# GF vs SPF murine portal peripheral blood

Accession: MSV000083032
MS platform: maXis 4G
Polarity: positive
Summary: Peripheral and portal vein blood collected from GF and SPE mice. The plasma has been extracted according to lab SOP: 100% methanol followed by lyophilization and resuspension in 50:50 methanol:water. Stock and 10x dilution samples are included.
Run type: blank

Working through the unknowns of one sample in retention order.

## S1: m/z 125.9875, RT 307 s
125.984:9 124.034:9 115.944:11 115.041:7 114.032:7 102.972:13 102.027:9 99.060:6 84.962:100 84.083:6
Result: Likely inorganic or metal-containing ion. (p = 0.80)

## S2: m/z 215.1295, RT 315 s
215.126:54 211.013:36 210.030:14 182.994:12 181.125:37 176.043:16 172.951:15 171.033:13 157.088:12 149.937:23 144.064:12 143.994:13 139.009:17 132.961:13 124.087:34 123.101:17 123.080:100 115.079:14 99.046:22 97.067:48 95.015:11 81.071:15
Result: Formula: undetermined. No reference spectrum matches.

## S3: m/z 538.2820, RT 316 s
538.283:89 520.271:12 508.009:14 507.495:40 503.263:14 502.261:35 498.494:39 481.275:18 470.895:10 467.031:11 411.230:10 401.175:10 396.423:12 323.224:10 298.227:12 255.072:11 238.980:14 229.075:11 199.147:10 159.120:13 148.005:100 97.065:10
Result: Likely formula C26H45NO7S ([M+Na]+, ion C26H45NNaO7S+).

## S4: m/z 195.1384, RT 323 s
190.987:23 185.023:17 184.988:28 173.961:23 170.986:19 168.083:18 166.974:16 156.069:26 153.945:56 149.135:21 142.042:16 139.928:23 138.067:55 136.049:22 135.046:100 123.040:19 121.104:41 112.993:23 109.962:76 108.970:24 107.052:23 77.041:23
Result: Tentative composition C12H19O2+. This ion alone may not settle the call. Much of the strong signal is not assigned to this ion.

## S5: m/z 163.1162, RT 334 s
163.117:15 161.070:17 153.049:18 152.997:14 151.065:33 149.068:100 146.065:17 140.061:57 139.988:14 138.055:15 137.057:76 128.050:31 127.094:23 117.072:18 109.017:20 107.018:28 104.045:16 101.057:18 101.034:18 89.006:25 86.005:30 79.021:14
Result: Precursor loses C3H9N to 104.045. Formula: undetermined. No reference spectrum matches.

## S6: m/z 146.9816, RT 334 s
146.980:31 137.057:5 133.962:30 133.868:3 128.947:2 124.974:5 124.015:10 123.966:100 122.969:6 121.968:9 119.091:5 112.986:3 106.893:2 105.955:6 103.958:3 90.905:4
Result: Likely inorganic or metal-containing ion. (p = 0.80)

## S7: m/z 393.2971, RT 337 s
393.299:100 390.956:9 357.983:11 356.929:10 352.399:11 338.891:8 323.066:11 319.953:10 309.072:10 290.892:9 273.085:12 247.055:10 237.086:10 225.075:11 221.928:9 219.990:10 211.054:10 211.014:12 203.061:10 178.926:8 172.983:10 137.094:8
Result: Tentative composition C22H42NaO4+. This ion alone may not settle the call.

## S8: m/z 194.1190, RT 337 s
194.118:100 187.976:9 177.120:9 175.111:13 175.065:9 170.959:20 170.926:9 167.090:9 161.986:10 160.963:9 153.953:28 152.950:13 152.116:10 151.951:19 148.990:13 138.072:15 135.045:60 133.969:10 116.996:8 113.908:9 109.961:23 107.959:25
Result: Likely inorganic or metal-containing ion. A better scan would help confirm this. (p = 0.77)

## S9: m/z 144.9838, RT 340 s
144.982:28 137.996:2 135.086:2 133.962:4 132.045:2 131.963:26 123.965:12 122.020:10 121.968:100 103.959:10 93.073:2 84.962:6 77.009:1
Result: Probably not a sample metabolite as such: chromium adduct ion, CrC2H7NO3+. A better scan would help confirm this. (p = 0.84)

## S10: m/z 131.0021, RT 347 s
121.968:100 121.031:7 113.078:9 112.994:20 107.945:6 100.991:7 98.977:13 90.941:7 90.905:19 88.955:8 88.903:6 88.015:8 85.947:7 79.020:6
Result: Likely inorganic or metal-containing ion. (p = 0.65)

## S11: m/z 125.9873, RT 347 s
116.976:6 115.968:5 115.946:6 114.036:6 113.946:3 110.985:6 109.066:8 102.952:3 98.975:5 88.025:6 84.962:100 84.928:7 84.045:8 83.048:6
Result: Likely inorganic or metal-containing ion. A better scan would help confirm this. (p = 0.78)

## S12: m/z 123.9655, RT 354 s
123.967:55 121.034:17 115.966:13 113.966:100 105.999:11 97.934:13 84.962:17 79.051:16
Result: Likely inorganic or metal-containing ion. (p = 0.65)

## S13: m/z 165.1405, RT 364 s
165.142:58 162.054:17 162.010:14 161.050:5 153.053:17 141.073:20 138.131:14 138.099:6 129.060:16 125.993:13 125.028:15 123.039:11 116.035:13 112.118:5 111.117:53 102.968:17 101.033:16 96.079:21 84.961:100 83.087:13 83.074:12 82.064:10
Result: Precursor loses HCN to 138.131. Formula: undetermined. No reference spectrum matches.

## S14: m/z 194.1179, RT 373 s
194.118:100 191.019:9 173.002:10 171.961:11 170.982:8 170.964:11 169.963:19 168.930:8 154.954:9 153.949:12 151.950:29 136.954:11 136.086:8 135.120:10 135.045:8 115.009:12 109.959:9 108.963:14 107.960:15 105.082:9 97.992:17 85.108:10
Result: Tentative composition C11H16NO2+. Much of the strong signal is not assigned to this ion.

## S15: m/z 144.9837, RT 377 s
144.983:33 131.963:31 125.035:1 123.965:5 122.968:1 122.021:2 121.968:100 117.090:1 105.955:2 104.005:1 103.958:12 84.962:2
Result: Probably not a sample metabolite as such: chromium adduct ion, CrC2H7NO3+. A better scan would help confirm this. (p = 0.84)

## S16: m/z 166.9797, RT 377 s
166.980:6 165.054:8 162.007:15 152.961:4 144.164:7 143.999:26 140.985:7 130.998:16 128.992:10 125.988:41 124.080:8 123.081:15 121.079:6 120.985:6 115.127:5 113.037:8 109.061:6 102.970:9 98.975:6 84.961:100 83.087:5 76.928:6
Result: Probably not a sample metabolite as such: iron adduct ion, FeC6H7O2+. A better scan would help confirm this. (p = 0.88)

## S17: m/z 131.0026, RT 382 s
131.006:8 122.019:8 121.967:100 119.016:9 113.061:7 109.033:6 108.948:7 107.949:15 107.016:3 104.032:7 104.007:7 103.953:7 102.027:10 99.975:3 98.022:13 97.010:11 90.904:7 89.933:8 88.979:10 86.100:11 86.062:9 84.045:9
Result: Likely inorganic or metal-containing ion. A better scan would help confirm this. (p = 0.78)

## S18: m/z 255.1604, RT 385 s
255.162:23[precursor] 197.079:4 196.138:13 195.139:100[C12H19O2+ (loss of C2H4O2)] 193.155:6 192.148:5 191.135:5 168.148:5 167.145:8[C11H19O+ (loss of C3H4O3)] 153.092:4[C9H13O2+] 151.149:13[C11H19+] 149.134:17[C11H17+] 139.077:8[C8H11O2+] 139.007:6 135.117:4 135.080:9 133.101:5 121.103:5 115.073:5 111.084:6 109.103:10 109.066:7[C7H9O+]
Result: Likely formula C14H22O4 ([M+H]+, ion C14H23O4+). A better scan would help confirm this. (p = 0.83)

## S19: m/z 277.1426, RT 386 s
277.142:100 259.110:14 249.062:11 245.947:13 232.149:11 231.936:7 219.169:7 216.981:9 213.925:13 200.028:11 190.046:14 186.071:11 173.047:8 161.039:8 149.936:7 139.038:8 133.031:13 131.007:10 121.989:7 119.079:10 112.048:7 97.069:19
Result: Tentative composition C14H22NaO4+. This ion alone may not settle the call. Much of the strong signal is not assigned to this ion.

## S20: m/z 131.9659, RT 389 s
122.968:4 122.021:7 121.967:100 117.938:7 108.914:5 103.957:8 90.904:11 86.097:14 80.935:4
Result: Likely inorganic or metal-containing ion. (p = 0.80)

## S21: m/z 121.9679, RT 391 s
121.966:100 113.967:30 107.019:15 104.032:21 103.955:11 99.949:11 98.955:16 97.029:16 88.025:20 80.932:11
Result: Likely inorganic or metal-containing ion. A better scan would help confirm this. (p = 0.70)

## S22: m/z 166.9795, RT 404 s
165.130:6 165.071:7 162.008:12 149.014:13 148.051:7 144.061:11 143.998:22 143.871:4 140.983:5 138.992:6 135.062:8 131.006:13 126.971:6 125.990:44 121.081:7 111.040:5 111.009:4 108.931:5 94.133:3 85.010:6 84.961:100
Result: Probably not a sample metabolite as such: iron adduct ion, FeC6H7O2+. (p = 0.90)
